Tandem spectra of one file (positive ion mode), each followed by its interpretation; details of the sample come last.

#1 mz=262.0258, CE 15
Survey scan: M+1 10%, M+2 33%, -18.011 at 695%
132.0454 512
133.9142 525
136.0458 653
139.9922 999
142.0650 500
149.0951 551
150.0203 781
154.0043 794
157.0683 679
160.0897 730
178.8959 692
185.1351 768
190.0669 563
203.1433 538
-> Tentative composition C13H9ClNO3+. This ion alone may not settle the call. Much of the strong signal is not assigned to this ion. Observed at 254 s.

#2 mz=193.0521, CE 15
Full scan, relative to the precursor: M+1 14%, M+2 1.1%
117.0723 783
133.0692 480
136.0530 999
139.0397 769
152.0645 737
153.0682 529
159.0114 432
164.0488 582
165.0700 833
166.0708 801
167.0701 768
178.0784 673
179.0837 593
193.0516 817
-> Unassigned. Observed at 389 s.

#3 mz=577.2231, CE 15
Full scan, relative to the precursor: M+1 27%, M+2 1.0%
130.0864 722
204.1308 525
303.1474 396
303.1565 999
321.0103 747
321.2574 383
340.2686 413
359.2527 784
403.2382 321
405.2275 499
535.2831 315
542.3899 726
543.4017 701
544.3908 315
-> Tentative composition C27H38NaO12+. This scan alone may not settle the call. Observed at 414 s.

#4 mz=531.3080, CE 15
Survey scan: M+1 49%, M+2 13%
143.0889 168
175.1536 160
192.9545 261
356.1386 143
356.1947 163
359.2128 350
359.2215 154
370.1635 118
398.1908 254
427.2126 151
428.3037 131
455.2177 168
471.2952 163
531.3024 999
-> No confident match or formula. Observed at 434 s.

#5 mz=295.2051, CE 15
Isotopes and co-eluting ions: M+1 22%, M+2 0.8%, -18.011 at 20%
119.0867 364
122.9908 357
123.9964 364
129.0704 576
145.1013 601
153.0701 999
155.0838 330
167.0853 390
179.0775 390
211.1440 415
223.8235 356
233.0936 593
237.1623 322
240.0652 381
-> Tentative composition C21H27O+. This ion alone may not settle the call. Much of the strong signal is not assigned to this ion. Observed at 360 s.

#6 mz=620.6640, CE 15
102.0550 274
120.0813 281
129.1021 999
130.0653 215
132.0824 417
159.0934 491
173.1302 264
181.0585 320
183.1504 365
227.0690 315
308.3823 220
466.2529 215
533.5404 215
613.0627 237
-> Small ions: 130.0653 C9H8N+, 120.0813 C8H10N+, 102.0550 C4H8NO2+. Commonly read as 130.0653 (indole methylene), 120.0813 (phenylalanine immonium), though other structures fit. The spectrum may be mixed. Observed at 349 s.

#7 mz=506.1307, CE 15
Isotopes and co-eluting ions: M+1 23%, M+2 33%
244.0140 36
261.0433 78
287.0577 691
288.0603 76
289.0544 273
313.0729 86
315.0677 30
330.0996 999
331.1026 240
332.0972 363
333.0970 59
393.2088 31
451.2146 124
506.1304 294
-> Candidate ion formulas, none certain: C23H24NO12+ (score 0.25, explains 87%). Precursor loses C6H8O6 to 330.0996. Observed at 148 s.

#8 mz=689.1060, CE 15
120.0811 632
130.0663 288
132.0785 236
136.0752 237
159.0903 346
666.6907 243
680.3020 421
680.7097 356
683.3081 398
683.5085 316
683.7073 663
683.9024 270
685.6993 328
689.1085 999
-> Small ions: 130.0663 C9H8N+, 120.0811 C8H10N+. Commonly read as 130.0663 (indole methylene), 120.0811 (phenylalanine immonium), though other structures fit. The spectrum may be mixed. Observed at 180 s.

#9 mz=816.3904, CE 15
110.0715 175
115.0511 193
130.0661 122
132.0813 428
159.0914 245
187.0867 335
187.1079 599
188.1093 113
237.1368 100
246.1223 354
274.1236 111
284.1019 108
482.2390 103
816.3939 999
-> Small ions: 132.0813 C9H10N+, 130.0661 C9H8N+. Commonly read as 130.0661 (indole methylene), though other structures fit. The spectrum may be mixed. Observed at 226 s.

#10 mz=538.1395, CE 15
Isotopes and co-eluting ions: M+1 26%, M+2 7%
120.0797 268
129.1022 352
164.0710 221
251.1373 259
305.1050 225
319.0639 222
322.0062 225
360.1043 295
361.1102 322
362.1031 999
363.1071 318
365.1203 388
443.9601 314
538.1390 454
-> Candidate ion formulas, none certain: C28H25N3NaO5S+ (score 0.49, explains 91%). Observed at 152 s.

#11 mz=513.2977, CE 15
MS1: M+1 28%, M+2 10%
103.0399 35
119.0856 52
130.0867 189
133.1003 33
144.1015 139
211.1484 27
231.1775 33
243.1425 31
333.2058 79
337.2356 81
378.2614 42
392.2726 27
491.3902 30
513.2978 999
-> Candidate ion formulas, none certain: C26H45N2O6S+ (score 0.14, explains 88%). Small ions: 119.0856 C9H11+. Observed at 404 s.

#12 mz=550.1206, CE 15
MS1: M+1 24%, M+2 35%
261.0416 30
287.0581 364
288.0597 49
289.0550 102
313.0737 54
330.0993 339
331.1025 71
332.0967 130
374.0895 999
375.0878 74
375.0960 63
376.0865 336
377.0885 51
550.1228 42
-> Candidate ion formulas, none certain: C24H24NO14+ (score 0.21, explains 96%). Precursor loses C6H8O6 to 374.0895. Observed at 244 s.

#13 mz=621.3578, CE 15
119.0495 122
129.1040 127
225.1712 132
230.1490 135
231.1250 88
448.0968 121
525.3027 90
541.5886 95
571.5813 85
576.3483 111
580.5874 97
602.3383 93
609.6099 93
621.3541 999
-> Likely multiply charged ion. This ion alone may not settle the call. The spectrum may be mixed. Observed at 190 s.

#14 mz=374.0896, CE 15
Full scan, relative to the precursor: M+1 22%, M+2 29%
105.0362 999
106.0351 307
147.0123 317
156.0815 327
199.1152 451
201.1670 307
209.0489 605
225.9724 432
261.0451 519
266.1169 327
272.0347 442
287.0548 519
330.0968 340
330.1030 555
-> Candidate ion formulas, none certain: C15H20NO8S+ (score 0.28, explains 74%). Small ions: 156.0815 C11H10N+. Observed at 245 s.

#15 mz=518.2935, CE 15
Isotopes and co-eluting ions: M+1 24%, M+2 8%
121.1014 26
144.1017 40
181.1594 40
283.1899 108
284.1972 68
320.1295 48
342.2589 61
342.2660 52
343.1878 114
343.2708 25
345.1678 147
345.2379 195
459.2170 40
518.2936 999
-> Small ions: 121.1014 C9H13+. Observed at 412 s.

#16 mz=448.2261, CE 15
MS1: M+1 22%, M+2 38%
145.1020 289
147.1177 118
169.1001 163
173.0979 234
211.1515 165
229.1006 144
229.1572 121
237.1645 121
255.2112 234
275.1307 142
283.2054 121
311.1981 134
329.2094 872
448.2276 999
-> Candidate ion formulas, none certain: C23H34N3O4S+ (score 0.19, explains 92%). Small ions: 147.1177 C11H15+, 145.1020 C11H13+. Observed at 285 s.

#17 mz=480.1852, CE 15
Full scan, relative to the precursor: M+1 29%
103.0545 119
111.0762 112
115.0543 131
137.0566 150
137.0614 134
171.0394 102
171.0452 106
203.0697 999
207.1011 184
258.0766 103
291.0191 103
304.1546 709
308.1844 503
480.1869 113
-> Precursor loses C6H8O6 to 304.1546. Small ions: 171.0394 C6H7N2O4+, 115.0543 C9H7+, 103.0545 C8H7+. Observed at 153 s.

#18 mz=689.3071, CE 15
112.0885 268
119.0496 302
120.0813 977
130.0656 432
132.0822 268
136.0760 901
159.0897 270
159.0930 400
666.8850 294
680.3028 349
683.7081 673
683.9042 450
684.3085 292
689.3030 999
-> Small ions: 130.0656 C9H8N+, 120.0813 C8H10N+. Commonly read as 130.0656 (indole methylene), 120.0813 (phenylalanine immonium), though other structures fit. The spectrum may be mixed. Observed at 177 s.

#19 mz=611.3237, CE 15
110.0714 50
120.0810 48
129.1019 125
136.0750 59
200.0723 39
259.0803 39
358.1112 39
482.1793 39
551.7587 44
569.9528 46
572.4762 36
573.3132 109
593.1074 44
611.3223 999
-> Small ions: 120.0810 C8H10N+. Commonly read as 120.0810 (phenylalanine immonium), though other structures fit. The spectrum may be mixed. Observed at 354 s.

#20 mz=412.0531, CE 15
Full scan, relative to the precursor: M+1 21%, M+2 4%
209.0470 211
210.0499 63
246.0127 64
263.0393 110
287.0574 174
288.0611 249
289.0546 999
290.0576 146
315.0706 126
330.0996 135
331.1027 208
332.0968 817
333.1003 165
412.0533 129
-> C17H17ClN3O5S+; most likely C17H16ClN3O5S as [M+H]+. No structure assigned. What was isolated is the M+2 isotope of that ion. Observed at 207 s.

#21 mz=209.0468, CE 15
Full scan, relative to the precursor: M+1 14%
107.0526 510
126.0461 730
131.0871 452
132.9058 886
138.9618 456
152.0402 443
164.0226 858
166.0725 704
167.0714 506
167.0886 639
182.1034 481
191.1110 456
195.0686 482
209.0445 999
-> Unknown. Observed at 191 s.

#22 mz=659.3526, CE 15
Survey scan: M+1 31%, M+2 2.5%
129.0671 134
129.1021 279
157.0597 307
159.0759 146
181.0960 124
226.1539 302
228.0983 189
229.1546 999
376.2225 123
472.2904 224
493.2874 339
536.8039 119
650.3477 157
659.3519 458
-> No annotation. Observed at 235 s.

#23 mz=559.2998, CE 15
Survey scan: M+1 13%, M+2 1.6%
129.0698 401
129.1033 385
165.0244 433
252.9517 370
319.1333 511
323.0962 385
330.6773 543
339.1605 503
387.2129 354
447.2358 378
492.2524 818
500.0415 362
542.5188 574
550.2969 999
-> Small ions: 129.1033 C6H13N2O+, 129.0698 C10H9+. Observed at 296 s.

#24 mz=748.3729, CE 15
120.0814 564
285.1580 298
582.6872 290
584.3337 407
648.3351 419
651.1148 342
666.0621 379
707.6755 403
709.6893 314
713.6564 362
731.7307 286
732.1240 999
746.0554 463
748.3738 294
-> Small ions: 120.0814 C8H10N+. Commonly read as 120.0814 (phenylalanine immonium), though other structures fit. The spectrum may be mixed. Observed at 351 s.

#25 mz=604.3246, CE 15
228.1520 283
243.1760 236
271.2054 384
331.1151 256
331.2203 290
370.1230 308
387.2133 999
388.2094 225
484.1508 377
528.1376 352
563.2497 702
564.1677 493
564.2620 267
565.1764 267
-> Unassigned. The spectrum may be mixed. Observed at 369 s.

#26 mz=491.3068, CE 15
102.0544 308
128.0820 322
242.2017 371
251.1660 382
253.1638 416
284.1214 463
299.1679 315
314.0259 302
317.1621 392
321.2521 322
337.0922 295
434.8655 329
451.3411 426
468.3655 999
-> Small ions: 102.0544 C4H8NO2+. The spectrum may be mixed. Observed at 293 s.

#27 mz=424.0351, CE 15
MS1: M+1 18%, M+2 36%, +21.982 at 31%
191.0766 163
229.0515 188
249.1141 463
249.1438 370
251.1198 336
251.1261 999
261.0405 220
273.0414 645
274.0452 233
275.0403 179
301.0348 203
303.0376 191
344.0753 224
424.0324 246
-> No annotation. Observed at 215 s.

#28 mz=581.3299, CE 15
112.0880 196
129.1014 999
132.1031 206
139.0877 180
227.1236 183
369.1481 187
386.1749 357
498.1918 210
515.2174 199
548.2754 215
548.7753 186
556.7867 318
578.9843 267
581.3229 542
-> Small ions: 139.0877 C7H11N2O+, 132.1031 C6H14NO2+. The spectrum may be mixed. Observed at 308 s.

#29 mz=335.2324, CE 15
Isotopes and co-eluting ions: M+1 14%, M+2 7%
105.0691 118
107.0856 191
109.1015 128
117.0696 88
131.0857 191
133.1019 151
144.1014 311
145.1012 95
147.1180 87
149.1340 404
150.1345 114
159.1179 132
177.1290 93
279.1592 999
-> C19H31N2O3+; most likely C19H30N2O3 as [M+H]+. No structure assigned. This scan alone may not settle the call. Observed at 402 s.
Chance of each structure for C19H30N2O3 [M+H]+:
- CC(C)Cc1ccc(C(C)C(=O)NC(CCCCN)C(=O)O)cc1 0.19
- other 0.81
Assigned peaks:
- 105.0691 C8H9+
- 107.0856 C8H11+
- 109.1015 C8H13+
- 117.0696 C9H9+
- 131.0857 C10H11+
- 133.1019 C10H13+
- 144.1014 C7H14NO2+ loss of C12H17NO
- 145.1012 C11H13+ loss of C8H18N2O3
- 147.1180 C11H15+ loss of C8H16N2O3
- 149.1340 C11H17+ loss of C8H14N2O3
- 159.1179 C12H15+ loss of C7H16N2O3
- 177.1290 C12H17O+ loss of C7H14N2O2

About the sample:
Instrument: Waters SYNAPT G2-S
